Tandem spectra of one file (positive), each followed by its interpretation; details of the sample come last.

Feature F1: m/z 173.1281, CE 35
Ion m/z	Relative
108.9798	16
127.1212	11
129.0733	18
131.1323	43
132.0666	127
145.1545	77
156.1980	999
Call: Ion formula probably C8H17N2O2+. This scan alone may not settle the call. Much of the strong signal is not assigned to this ion. Retention 12.0 min.

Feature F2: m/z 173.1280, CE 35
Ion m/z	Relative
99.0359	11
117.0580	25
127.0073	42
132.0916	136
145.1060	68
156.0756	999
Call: The ion is C8H17N2O2+. This scan alone may not settle the call. Much of the strong signal is not assigned to this ion. Retention 12.0 min.

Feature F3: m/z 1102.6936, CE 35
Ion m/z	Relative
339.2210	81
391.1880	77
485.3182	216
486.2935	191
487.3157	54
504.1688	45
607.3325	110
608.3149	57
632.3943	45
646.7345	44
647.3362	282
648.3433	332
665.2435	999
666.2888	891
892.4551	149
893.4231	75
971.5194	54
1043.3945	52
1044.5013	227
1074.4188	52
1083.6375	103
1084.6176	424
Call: [M+H]+ of C60H92N8O11; a weak lead is Aureobasidin A, CCC(C)C1NC(=O)C2CCCN2C(=O)C(Cc2ccccc2)N(C)C(=O)C(Cc2ccccc2)NC(=O)C(C(C)C)N(C)C(=O)C(C(C)CC)OC(=O)C(C(C)(C)O)N(C)C(=O)C(CC(C)C)NC(=O)C(C(C)C)N(C)C1=O or something close to it. The selected precursor is its M+1 isotope peak. Estimated probability 0.52. Retention 12.0 min.

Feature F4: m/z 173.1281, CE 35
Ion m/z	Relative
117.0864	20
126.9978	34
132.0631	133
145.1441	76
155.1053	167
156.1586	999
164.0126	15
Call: The ion is C8H17N2O2+. This scan alone may not settle the call. Much of the strong signal is not assigned to this ion. Retention 12.0 min.

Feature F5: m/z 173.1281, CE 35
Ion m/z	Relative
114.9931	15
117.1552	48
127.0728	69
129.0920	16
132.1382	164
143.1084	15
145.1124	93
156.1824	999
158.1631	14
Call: Ion formula probably C8H17N2O2+. This ion alone may not settle the call. Much of the strong signal is not assigned to this ion. Retention 12.1 min.

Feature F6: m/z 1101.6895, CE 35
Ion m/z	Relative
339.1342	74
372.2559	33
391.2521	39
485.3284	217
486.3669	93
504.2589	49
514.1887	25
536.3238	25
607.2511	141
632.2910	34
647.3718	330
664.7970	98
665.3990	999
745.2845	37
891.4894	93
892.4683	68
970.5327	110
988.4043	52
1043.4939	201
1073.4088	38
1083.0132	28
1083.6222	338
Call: [M+H]+ of C60H92N8O11; a weak lead is Aureobasidin A, CCC(C)C1NC(=O)C2CCCN2C(=O)C(Cc2ccccc2)N(C)C(=O)C(Cc2ccccc2)NC(=O)C(C(C)C)N(C)C(=O)C(C(C)CC)OC(=O)C(C(C)(C)O)N(C)C(=O)C(CC(C)C)NC(=O)C(C(C)C)N(C)C1=O or something close to it. Estimated probability 0.56. Retention 12.1 min.
Candidates for C60H92N8O11 [M+H]+, with the chance of each: Aureobasidin A, CCC(C)C1NC(=O)C2CCCN2C(=O)C(Cc2ccccc2)N(C)C(=O)C(Cc2ccccc2)NC(=O)C(C(C)C)N(C)C(=O)C(C(C)CC)OC(=O)C(C(C)(C)O)N(C)C(=O)C(CC(C)C)NC(=O)C(C(C)C)N(C)C1=O 0.56 | CCC(C)C1OC(=O)C(C(C)(C)O)N(C)C(=O)C(CC(C)C)NC(=O)C(C(C)C)N(C)C(=O)C(CC(C)C)NC(=O)C2CCCN2C(=O)C(Cc2ccccc2)N(C)C(=O)C(Cc2ccccc2)NC(=O)C(C(C)C)N(C)C1=O 0.12 | CCC(C)C1N=C(O)C2CCCN2C(=O)C(C(O)c2ccccc2)N(C)C(=O)C(Cc2ccccc2)N=C(O)C(C(C)C)N(C)C(=O)C(C(C)CC)OC(=O)C(C(C)C)N(C)C(=O)C(CC(C)C)N=C(O)C(C(C)C)N(C)C1=O 0.05 | CCC(C)C1NC(=O)C2CCCN2C(=O)C(Cc2ccccc2)N(C)C(=O)C(Cc2ccccc2)NC(=O)C(C(C)C)N(C)C(=O)C(C(C)CC)OC(=O)C(C(O)CC)N(C)C(=O)C(CC(C)C)NC(=O)C(C(C)C)N(C)C1=O 0.05 | CCC(C)C1NC(=O)C2CCCN2C(=O)C(Cc2ccccc2)N(C)C(=O)C(Cc2ccccc2)NC(=O)C(C(C)C)N(C)C(=O)C(C(C)CC)OC(=O)C(C(C)CO)N(C)C(=O)C(CC(C)C)NC(=O)C(C(C)C)N(C)C1=O 0.03 | not listed 0.19

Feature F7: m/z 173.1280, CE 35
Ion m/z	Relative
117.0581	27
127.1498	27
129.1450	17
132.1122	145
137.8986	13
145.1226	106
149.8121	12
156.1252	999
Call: Ion formula probably C8H17N2O2+. This ion alone may not settle the call. Estimated probability 0.54. Retention 12.1 min.

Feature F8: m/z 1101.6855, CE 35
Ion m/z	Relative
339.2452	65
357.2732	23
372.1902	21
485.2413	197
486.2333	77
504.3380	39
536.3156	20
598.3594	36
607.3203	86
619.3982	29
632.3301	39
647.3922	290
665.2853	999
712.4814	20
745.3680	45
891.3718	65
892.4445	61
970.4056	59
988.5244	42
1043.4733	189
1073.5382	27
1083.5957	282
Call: [M+H]+ of C60H92N8O11; a weak lead is Aureobasidin A, CCC(C)C1NC(=O)C2CCCN2C(=O)C(Cc2ccccc2)N(C)C(=O)C(Cc2ccccc2)NC(=O)C(C(C)C)N(C)C(=O)C(C(C)CC)OC(=O)C(C(C)(C)O)N(C)C(=O)C(CC(C)C)NC(=O)C(C(C)C)N(C)C1=O or something close to it. This scan alone may not settle the call. Estimated probability 0.52. Retention 12.1 min.
Candidates for C60H92N8O11 [M+H]+, with the chance of each: Aureobasidin A, CCC(C)C1NC(=O)C2CCCN2C(=O)C(Cc2ccccc2)N(C)C(=O)C(Cc2ccccc2)NC(=O)C(C(C)C)N(C)C(=O)C(C(C)CC)OC(=O)C(C(C)(C)O)N(C)C(=O)C(CC(C)C)NC(=O)C(C(C)C)N(C)C1=O 0.52 | CCC(C)C1OC(=O)C(C(C)(C)O)N(C)C(=O)C(CC(C)C)NC(=O)C(C(C)C)N(C)C(=O)C(CC(C)C)NC(=O)C2CCCN2C(=O)C(Cc2ccccc2)N(C)C(=O)C(Cc2ccccc2)NC(=O)C(C(C)C)N(C)C1=O 0.10 | CCC(C)C1N=C(O)C2CCCN2C(=O)C(C(O)c2ccccc2)N(C)C(=O)C(Cc2ccccc2)N=C(O)C(C(C)C)N(C)C(=O)C(C(C)CC)OC(=O)C(C(C)C)N(C)C(=O)C(CC(C)C)N=C(O)C(C(C)C)N(C)C1=O 0.04 | CCC(C)C1NC(=O)C2CCCN2C(=O)C(Cc2ccccc2)N(C)C(=O)C(Cc2ccccc2)NC(=O)C(C(C)C)N(C)C(=O)C(C(C)CC)OC(=O)C(C(O)CC)N(C)C(=O)C(CC(C)C)NC(=O)C(C(C)C)N(C)C1=O 0.04 | CCC(C)C1NC(=O)C2CCCN2C(=O)C(Cc2ccccc2)N(C)C(=O)C(Cc2ccccc2)NC(=O)C(C(C)C)N(C)C(=O)C(C(C)CC)OC(=O)C(C(C)CO)N(C)C(=O)C(CC(C)C)NC(=O)C(C(C)C)N(C)C1=O 0.03 | not listed 0.27

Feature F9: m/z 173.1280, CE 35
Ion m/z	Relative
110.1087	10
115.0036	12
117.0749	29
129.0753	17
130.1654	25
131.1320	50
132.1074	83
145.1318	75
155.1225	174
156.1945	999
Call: Ion formula probably C8H17N2O2+. This ion alone may not settle the call. Much of the strong signal is not assigned to this ion. Retention 12.2 min.

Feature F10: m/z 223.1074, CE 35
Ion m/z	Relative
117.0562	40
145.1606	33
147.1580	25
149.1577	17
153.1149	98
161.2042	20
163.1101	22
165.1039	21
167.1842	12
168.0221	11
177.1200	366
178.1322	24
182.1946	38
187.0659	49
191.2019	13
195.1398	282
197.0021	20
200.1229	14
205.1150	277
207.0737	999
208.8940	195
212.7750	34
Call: Ion formula probably C11H15N2O3+. This ion alone may not settle the call. Much of the strong signal is not assigned to this ion. Retention 12.2 min.

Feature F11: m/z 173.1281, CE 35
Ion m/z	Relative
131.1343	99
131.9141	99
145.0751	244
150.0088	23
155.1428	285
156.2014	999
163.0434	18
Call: Ion formula probably C8H17N2O2+. This scan alone may not settle the call. Much of the strong signal is not assigned to this ion. Retention 12.2 min.

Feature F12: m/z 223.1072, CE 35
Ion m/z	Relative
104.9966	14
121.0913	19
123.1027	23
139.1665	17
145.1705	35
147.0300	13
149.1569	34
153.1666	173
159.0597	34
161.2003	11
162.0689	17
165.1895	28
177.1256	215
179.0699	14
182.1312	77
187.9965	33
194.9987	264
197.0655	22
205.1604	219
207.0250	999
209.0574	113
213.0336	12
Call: Ion formula probably C11H15N2O3+. This ion alone may not settle the call. Much of the strong signal is not assigned to this ion. Retention 12.2 min.

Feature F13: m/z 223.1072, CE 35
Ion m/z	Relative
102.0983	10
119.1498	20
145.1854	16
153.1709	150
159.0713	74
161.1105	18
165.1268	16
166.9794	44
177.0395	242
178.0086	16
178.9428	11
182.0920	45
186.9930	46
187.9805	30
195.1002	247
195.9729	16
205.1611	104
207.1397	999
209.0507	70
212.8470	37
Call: Ion formula probably C11H15N2O3+. This ion alone may not settle the call. Much of the strong signal is not assigned to this ion. Retention 12.2 min.

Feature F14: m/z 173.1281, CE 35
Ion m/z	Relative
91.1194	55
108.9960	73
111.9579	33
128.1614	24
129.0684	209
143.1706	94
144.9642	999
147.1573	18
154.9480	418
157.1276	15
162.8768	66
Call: Ion formula probably C8H17N2O2+. This scan alone may not settle the call. Much of the strong signal is not assigned to this ion. Retention 12.2 min.

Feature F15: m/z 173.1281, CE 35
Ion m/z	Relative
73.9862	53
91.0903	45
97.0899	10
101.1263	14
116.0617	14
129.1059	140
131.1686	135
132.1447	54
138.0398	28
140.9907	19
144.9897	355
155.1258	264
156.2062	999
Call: Ion formula probably C8H17N2O2+. This scan alone may not settle the call. Much of the strong signal is not assigned to this ion. Retention 12.2 min.

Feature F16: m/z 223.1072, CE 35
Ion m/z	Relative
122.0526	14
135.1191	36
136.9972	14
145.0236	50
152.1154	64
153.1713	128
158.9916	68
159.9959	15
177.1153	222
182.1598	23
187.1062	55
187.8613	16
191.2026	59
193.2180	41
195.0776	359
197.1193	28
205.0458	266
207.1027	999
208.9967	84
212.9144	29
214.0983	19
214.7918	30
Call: Ion formula probably C11H15N2O3+. This ion alone may not settle the call. Much of the strong signal is not assigned to this ion. Retention 12.3 min.

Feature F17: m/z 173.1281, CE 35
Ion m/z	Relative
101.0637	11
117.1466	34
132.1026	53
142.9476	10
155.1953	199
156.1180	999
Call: The ion is C8H17N2O2+. This scan alone may not settle the call. Much of the strong signal is not assigned to this ion. Retention 12.3 min.

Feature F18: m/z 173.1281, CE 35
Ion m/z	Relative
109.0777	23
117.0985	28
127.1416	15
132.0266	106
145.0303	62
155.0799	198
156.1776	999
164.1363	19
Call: The ion is C8H17N2O2+. This scan alone may not settle the call. Much of the strong signal is not assigned to this ion. Retention 12.3 min.

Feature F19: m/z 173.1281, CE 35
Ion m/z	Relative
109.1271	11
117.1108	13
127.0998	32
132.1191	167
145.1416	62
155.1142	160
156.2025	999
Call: Ion formula probably C8H17N2O2+. This scan alone may not settle the call. Much of the strong signal is not assigned to this ion. Retention 12.4 min.

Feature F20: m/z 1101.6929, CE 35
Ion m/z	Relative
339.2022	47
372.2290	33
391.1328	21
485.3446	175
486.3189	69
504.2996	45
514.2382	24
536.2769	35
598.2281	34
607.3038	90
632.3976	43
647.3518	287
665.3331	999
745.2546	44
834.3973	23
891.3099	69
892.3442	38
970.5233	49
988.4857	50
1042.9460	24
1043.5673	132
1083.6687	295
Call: [M+H]+ of C60H92N8O11; a weak lead is Aureobasidin A, CCC(C)C1NC(=O)C2CCCN2C(=O)C(Cc2ccccc2)N(C)C(=O)C(Cc2ccccc2)NC(=O)C(C(C)C)N(C)C(=O)C(C(C)CC)OC(=O)C(C(C)(C)O)N(C)C(=O)C(CC(C)C)NC(=O)C(C(C)C)N(C)C1=O or something close to it. Class: Peptidomimetics. This scan alone may not settle the call. Estimated probability 0.52. Retention 12.4 min.
Candidates for C60H92N8O11 [M+H]+, with the chance of each: Aureobasidin A, CCC(C)C1NC(=O)C2CCCN2C(=O)C(Cc2ccccc2)N(C)C(=O)C(Cc2ccccc2)NC(=O)C(C(C)C)N(C)C(=O)C(C(C)CC)OC(=O)C(C(C)(C)O)N(C)C(=O)C(CC(C)C)NC(=O)C(C(C)C)N(C)C1=O 0.52 | CCC(C)C1OC(=O)C(C(C)(C)O)N(C)C(=O)C(CC(C)C)NC(=O)C(C(C)C)N(C)C(=O)C(CC(C)C)NC(=O)C2CCCN2C(=O)C(Cc2ccccc2)N(C)C(=O)C(Cc2ccccc2)NC(=O)C(C(C)C)N(C)C1=O 0.10 | CCC(C)C1N=C(O)C2CCCN2C(=O)C(C(O)c2ccccc2)N(C)C(=O)C(Cc2ccccc2)N=C(O)C(C(C)C)N(C)C(=O)C(C(C)CC)OC(=O)C(C(C)C)N(C)C(=O)C(CC(C)C)N=C(O)C(C(C)C)N(C)C1=O 0.04 | CCC(C)C1NC(=O)C2CCCN2C(=O)C(Cc2ccccc2)N(C)C(=O)C(Cc2ccccc2)NC(=O)C(C(C)C)N(C)C(=O)C(C(C)CC)OC(=O)C(C(O)CC)N(C)C(=O)C(CC(C)C)NC(=O)C(C(C)C)N(C)C1=O 0.03 | CCC(C)C1NC(=O)C2CCCN2C(=O)C(Cc2ccccc2)N(C)C(=O)C(Cc2ccccc2)NC(=O)C(C(C)C)N(C)C(=O)C(C(C)CC)OC(=O)C(C(C)CO)N(C)C(=O)C(CC(C)C)NC(=O)C(C(C)C)N(C)C1=O 0.03 | not listed 0.28

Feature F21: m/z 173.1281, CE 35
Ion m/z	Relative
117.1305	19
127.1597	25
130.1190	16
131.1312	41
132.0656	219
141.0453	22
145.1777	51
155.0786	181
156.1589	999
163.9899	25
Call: The ion is C8H17N2O2+. This scan alone may not settle the call. Much of the strong signal is not assigned to this ion. Retention 12.4 min.

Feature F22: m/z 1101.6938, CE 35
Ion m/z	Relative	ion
339.2827	50
372.2485	34
391.2814	29
485.3071	160
486.3786	73
504.2976	52
514.2585	22
598.4231	41
607.3097	96
632.1837	25
647.3905	268
665.2524	999	C32H37N6O10+
745.2824	30
857.3488	20
873.4597	21
891.4207	78
892.4032	43
970.5057	47
988.4268	39
1043.4934	199
1073.5095	25
1083.6455	274
Call: [M+H]+ of C60H92N8O11; a weak lead is Aureobasidin A, CCC(C)C1NC(=O)C2CCCN2C(=O)C(Cc2ccccc2)N(C)C(=O)C(Cc2ccccc2)NC(=O)C(C(C)C)N(C)C(=O)C(C(C)CC)OC(=O)C(C(C)(C)O)N(C)C(=O)C(CC(C)C)NC(=O)C(C(C)C)N(C)C1=O or something close to it. This scan alone may not settle the call. Estimated probability 0.52. Retention 12.4 min.
Candidates for C60H92N8O11 [M+H]+, with the chance of each: Aureobasidin A, CCC(C)C1NC(=O)C2CCCN2C(=O)C(Cc2ccccc2)N(C)C(=O)C(Cc2ccccc2)NC(=O)C(C(C)C)N(C)C(=O)C(C(C)CC)OC(=O)C(C(C)(C)O)N(C)C(=O)C(CC(C)C)NC(=O)C(C(C)C)N(C)C1=O 0.52 | CCC(C)C1OC(=O)C(C(C)(C)O)N(C)C(=O)C(CC(C)C)NC(=O)C(C(C)C)N(C)C(=O)C(CC(C)C)NC(=O)C2CCCN2C(=O)C(Cc2ccccc2)N(C)C(=O)C(Cc2ccccc2)NC(=O)C(C(C)C)N(C)C1=O 0.04 | CCC(C)C1NC(=O)C2CCCN2C(=O)C(Cc2ccccc2)N(C)C(=O)C(Cc2ccccc2)NC(=O)C(C(C)C)N(C)C(=O)C(C(C)CC)OC(=O)C(C(O)CC)N(C)C(=O)C(CC(C)C)NC(=O)C(C(C)C)N(C)C1=O 0.03 | not listed 0.41

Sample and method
Source given for the study: Brassica oleracea var. capitata
Acquired on: LTQ-FT (Thermo Fisher Scientific)
Sample: tissue: leaf; organism: Brassica oleracea var. capitata; cultivar: YR Tenkuu
Project: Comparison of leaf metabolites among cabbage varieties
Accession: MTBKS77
